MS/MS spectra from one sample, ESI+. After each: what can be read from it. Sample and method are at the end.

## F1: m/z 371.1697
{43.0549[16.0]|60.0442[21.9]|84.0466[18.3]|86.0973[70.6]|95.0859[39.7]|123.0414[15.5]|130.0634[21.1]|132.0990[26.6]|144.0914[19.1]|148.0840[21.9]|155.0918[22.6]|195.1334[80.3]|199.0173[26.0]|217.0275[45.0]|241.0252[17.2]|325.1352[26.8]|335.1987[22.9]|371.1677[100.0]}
Low-mass fragments fit 95.0859 C7H11+, 86.0973 C5H12N+, 60.0442 C2H6NO+, 43.0549 C3H7+. Often a marker: 86.0973 (leucine or isoleucine immonium); isomers are possible. No confident formula. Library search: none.

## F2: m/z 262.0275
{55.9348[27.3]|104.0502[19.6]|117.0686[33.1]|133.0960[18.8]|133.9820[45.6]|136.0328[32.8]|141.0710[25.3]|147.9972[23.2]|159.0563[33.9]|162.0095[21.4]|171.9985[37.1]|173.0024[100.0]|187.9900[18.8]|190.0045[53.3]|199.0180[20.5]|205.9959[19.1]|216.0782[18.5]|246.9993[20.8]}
Low-mass fragments fit 104.0502 C7H6N+. No confident formula. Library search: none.

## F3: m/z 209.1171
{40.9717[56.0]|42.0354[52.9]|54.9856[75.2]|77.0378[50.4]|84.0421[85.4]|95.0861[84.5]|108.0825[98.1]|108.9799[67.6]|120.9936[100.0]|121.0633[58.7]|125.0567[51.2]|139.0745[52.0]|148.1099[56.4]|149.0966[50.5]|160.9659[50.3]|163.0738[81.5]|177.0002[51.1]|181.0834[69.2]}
Ion C12H17O3+, likely [M+H]+ of C12H16O3; structure open. Much of the strong signal is not assigned to this ion.

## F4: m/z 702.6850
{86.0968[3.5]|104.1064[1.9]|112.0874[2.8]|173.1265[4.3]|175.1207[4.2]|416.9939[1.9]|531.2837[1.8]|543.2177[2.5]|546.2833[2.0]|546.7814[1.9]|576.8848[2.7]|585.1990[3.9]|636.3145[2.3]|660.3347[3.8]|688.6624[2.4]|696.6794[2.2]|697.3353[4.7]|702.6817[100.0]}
Low-mass fragments fit 104.1064 C5H14NO+, 86.0968 C5H12N+. Often a marker: 104.1064 (choline), 86.0968 (leucine or isoleucine immonium); isomers are possible. No confident formula. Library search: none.

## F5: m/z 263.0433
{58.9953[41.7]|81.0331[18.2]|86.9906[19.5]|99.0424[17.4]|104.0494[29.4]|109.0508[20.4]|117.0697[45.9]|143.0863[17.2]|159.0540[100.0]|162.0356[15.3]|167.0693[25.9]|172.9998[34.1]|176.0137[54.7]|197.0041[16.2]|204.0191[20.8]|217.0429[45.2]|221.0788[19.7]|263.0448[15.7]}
Low-mass fragments fit 104.0494 C7H6N+. No confident formula. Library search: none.

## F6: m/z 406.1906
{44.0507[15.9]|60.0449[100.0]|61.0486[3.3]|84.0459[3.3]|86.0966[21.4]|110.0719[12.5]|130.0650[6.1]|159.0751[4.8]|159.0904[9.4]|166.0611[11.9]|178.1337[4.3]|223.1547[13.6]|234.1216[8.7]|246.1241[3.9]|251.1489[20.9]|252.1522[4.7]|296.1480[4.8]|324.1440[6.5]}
Low-mass fragments fit 130.0650 C9H8N+, 86.0966 C5H12N+, 60.0449 C2H6NO+. Often a marker: 86.0966 (leucine or isoleucine immonium); isomers are possible. No confident formula. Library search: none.

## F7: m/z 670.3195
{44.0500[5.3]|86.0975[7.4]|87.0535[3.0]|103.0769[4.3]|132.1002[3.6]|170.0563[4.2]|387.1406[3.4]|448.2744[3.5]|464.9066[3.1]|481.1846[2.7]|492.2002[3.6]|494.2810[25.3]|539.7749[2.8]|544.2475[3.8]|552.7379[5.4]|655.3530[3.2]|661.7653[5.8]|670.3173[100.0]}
Low-mass fragments fit 86.0975 C5H12N+, 44.0500 C2H6N+. Often a marker: 86.0975 (leucine or isoleucine immonium); isomers are possible. No confident formula. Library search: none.

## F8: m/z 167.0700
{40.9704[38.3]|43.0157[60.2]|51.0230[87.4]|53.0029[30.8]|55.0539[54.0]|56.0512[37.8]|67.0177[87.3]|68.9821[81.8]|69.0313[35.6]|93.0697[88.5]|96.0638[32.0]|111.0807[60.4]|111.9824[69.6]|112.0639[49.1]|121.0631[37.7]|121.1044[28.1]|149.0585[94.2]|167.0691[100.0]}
Ion C9H11O3+, likely [M+H]+ of C9H10O3; structure open.

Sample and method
Source: Homo sapiens
MS platform: 6545 Q-TOF LC/MS
Study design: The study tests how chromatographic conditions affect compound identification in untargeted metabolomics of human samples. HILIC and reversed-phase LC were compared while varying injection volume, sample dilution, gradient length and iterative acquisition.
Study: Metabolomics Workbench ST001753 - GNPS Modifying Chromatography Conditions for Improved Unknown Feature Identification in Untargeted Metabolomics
